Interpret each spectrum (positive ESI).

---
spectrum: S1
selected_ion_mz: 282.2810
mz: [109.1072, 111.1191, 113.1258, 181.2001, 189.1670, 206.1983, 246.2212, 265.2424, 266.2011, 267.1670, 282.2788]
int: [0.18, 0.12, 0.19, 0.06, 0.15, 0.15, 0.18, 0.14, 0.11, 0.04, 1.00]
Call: Best ion formula, uncertain: C18H36NO+. A better scan would help confirm this. tR 554 s.

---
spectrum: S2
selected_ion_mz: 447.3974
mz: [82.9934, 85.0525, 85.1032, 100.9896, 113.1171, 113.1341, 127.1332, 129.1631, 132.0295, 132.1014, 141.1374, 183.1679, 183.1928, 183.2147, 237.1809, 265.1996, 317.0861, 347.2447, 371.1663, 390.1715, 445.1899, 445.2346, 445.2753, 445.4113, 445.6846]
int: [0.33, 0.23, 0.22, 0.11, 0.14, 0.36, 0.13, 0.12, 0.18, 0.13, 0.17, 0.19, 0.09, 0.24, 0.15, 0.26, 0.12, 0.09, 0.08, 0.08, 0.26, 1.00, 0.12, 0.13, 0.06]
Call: By mass alone: 141.1374 C8H17N2+, 129.1631 C9H21+, 113.1341 C8H17+. tR 573 s.

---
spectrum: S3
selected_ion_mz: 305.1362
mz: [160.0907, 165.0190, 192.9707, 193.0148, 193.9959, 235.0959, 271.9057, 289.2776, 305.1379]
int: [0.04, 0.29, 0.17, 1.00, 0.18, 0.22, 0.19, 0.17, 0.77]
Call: Candidate ion formulas, none certain: C17H21O5+ 0.34. tR 586 s.

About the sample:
Mass spectrometer: maXis
Study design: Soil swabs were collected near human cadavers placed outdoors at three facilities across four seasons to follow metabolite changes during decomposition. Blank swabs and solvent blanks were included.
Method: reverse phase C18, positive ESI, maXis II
Run type: blank
Data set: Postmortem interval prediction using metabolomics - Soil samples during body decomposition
